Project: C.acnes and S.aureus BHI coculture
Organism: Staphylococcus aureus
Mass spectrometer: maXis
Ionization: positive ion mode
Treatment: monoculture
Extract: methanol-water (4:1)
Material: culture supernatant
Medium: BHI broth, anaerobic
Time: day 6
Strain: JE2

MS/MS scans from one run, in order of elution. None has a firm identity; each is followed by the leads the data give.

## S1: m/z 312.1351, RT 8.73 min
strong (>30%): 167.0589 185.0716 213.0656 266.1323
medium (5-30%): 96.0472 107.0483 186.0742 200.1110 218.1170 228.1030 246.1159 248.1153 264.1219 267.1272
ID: Best ion formula, uncertain: C17H18N3O3+. This scan alone may not settle the call.

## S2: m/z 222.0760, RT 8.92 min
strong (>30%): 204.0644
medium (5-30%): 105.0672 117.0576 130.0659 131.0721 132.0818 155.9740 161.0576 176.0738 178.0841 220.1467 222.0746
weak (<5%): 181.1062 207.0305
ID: Likely formula C11H11NO4 ([M+H]+, ion C11H12NO4+). This scan alone may not settle the call.
Assigned peaks: m/z 117.0576 C8H7N+• | m/z 131.0721 C9H9N+• | m/z 204.0644 C11H10NO3+ loss of H2O | m/z 222.0746 C11H12NO4+ (precursor)

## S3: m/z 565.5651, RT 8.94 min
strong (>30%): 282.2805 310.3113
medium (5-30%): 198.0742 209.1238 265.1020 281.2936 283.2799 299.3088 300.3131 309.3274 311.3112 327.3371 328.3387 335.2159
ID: The ion is C36H73N2O2+. This scan alone may not settle the call.

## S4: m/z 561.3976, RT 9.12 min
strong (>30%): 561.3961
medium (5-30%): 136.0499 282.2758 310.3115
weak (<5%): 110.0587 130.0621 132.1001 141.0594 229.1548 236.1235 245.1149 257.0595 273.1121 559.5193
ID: Best ion formula, uncertain: C28H58NaO9+. This ion alone may not settle the call.

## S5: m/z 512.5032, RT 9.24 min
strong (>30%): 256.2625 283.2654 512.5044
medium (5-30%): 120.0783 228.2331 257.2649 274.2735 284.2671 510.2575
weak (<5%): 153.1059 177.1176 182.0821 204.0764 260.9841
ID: The ion is C32H66NO3+. This scan alone may not settle the call.

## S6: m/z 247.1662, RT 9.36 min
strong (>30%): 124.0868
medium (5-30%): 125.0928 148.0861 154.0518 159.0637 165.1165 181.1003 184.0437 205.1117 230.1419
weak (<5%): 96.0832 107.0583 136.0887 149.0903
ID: Best ion formula, uncertain: C12H19N6+. This scan alone may not settle the call.
Assigned peaks: m/z 124.0868 C6H10N3+ | m/z 148.0861 C8H10N3+ loss of C4H9N3

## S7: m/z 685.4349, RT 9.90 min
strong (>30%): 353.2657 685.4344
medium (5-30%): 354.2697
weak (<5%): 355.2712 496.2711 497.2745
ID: Best ion formula, uncertain: C42H63NaO4P+. This ion alone may not settle the call.

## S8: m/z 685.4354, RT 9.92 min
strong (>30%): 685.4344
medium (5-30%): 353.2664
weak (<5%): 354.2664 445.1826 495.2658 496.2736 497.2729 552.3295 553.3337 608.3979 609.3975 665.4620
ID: Best ion formula, uncertain: C42H63NaO4P+. This ion alone may not settle the call.

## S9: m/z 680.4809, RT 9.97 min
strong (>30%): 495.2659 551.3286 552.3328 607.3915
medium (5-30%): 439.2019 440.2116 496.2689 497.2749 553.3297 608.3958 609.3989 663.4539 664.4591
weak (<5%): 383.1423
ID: [M+NH4]+ of C42H63O4P, probably Tris(2,4-di-tert-butylphenyl)phosphate, CC(C)(C)c1ccc(OP(=O)(Oc2ccc(C(C)(C)C)cc2C(C)(C)C)Oc2ccc(C(C)(C)C)cc2C(C)(C)C)c(C(C)(C)C)c1.

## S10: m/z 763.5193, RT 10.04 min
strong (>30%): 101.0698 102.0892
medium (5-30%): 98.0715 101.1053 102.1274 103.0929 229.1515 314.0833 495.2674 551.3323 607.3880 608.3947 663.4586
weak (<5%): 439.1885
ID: Small ions: 102.1274 C6H16N+, 101.0698 C4H9N2O+.

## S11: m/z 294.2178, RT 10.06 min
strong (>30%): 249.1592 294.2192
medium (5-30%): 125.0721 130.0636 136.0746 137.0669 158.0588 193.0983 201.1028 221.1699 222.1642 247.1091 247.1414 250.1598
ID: Mass differences fit C2H7N to 249.1592.

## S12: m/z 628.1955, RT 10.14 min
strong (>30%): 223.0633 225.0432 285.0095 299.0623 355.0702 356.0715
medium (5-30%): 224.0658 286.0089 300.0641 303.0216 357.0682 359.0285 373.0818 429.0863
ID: Likely siloxane background ion.

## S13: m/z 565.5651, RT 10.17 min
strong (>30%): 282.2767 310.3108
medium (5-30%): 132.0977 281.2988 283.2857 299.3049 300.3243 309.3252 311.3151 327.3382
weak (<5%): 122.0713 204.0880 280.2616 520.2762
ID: [M+H]+ of C36H72N2O2; probably N-[2-(hexadecanoylamino)ethyl]octadecanamide, CCCCCCCCCCCCCCCCCC(=O)NCCNC(=O)CCCCCCCCCCCCCCC or a near isomer. Class: Fatty Acyls. This scan alone may not settle the call.
Possible structures for C36H72N2O2 [M+H]+ (probability): N-[2-(hexadecanoylamino)ethyl]octadecanamide, CCCCCCCCCCCCCCCCCC(=O)NCCNC(=O)CCCCCCCCCCCCCCC 0.73 | not listed 0.27
Assigned peaks: m/z 280.2616 C18H34NO+ | m/z 282.2767 C18H36NO+ | m/z 299.3049 C18H39N2O+ | m/z 300.3243 C19H42NO+ | m/z 309.3252 C20H41N2+

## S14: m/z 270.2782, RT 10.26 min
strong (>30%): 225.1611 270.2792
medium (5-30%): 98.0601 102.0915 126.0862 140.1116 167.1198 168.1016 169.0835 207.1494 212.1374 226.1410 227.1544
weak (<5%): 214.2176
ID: Small ions: 102.0915 C5H12NO+.

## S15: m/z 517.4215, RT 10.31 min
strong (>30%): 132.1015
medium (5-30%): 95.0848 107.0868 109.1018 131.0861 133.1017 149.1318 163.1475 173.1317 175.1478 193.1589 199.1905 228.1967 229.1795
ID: Small ions: 173.1317 C13H17+, 163.1475 C12H19+, 149.1318 C11H17+, 132.1015 C6H14NO2+, 95.0848 C7H11+.
